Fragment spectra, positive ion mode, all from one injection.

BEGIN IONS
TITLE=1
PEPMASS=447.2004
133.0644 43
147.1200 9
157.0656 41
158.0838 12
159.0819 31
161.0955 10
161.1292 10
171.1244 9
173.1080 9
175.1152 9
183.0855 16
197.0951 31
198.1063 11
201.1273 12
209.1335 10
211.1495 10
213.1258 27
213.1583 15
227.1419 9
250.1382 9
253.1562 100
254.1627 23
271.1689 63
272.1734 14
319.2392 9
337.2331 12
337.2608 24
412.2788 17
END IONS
Losses from the precursor: C6H8O6 to 271.1689. Ion C24H31O8+, likely [M+H]+ of C24H30O8; structure open. Class: Steroids and steroid derivatives. Confidence 0.72. It comes off at 243 s.
Structure candidates, most likely first: Estrone-3-(beta-D-glucuronide), CC12CCC3c4ccc(OC5OC(C(=O)O)C(O)C(O)C5O)cc4CCC3C1CCC2=O as [M+H]+, p=0.28 | 16-Glucuronide-estriol, CC12CCC3c4ccc(O)cc4CCC3C1CC(OC1OC(C(=O)O)C(O)C(O)C1O)C2O as [M+H-H2O]+, p=0.04 | something else, p=0.68

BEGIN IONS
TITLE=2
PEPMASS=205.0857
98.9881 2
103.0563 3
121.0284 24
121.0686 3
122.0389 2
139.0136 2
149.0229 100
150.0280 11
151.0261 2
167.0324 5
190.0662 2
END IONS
Losses from the precursor: C4H8 to 149.0229. Formula candidates: C12H13O3+ (score 0.74, explains 48%). It comes off at 453 s.

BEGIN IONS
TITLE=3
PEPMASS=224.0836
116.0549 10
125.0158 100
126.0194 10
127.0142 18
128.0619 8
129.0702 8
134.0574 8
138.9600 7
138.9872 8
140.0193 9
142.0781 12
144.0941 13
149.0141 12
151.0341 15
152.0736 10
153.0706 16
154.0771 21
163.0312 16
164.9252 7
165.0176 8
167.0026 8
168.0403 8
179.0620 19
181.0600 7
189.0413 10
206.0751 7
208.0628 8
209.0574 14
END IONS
Losses from the precursor: CH3NO to 179.0620. Low-mass fragments fit 129.0702 C10H9+. Formula candidates: C12H15ClNO+ (score 0.39, explains 48%). It comes off at 230 s.

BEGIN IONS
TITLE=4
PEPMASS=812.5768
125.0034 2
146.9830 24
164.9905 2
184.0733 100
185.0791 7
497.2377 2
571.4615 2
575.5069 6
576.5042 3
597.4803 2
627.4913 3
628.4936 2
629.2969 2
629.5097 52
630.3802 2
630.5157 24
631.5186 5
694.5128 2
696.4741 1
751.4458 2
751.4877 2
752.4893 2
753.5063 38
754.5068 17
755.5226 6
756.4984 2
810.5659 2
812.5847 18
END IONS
Losses from the precursor: C3H9N to 753.5063. Tentative composition C45H83NO9P+. It comes off at 483 s.

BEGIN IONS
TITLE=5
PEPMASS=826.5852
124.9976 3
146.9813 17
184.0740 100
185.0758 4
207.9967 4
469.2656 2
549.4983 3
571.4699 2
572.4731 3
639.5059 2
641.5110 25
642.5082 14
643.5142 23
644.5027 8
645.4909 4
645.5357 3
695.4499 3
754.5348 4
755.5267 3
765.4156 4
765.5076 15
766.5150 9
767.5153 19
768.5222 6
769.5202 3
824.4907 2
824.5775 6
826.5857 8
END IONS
Losses from the precursor: C3H9N to 767.5153. Tentatively the lipid PC 38:4;O (C46H84NO9P, [M+H]+). A better scan would help confirm this. Confidence 0.68. It comes off at 476 s.

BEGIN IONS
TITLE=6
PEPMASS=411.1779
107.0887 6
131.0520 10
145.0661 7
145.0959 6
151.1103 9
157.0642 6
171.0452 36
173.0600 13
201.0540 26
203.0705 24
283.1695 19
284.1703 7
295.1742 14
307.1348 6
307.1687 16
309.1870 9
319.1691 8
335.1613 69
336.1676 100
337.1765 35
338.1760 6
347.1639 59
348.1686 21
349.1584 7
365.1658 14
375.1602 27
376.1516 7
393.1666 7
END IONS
Losses from the precursor: 2 H2O to 375.1602, CH2O2 + H2O to 347.1639, C2H2O3 to 337.1765. Low-mass fragments fit 145.0959 C6H13N2O2+. It comes off at 240 s.

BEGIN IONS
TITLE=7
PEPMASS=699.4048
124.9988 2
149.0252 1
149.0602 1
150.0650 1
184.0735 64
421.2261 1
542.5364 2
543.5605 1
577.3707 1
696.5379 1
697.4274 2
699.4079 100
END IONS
Formula candidates: C42H53F2N4O3+ (score 0.39, explains 77%). It comes off at 454 s.

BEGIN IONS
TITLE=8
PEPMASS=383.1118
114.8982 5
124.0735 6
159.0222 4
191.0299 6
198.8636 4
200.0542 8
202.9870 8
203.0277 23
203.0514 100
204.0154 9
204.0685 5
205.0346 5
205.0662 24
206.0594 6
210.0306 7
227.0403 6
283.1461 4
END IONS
Losses from the precursor: C6H12O6 to 203.0514. Tentative composition C12H24NaO12+. This ion alone may not settle the call. Confidence 0.73. It comes off at 20 s.

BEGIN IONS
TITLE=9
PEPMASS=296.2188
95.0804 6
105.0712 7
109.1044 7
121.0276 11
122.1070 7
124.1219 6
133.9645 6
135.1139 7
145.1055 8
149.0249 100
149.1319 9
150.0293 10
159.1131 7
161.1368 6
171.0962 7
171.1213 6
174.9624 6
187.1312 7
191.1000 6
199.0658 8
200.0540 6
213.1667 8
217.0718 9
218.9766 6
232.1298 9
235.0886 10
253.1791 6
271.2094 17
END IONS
Tentative composition C17H30NO3+. A better scan would help confirm this. It comes off at 313 s.

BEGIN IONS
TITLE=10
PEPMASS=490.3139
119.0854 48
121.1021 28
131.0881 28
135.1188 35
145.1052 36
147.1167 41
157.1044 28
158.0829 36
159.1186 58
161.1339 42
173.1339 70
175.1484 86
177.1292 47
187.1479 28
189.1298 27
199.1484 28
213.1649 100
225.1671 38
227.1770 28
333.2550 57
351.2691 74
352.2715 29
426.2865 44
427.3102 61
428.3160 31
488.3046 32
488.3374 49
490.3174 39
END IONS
Tentative composition C28H44NO6+. Confidence 0.54. It comes off at 318 s.

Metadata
Source given for the study: animalia
MS platform: maXis
Preparation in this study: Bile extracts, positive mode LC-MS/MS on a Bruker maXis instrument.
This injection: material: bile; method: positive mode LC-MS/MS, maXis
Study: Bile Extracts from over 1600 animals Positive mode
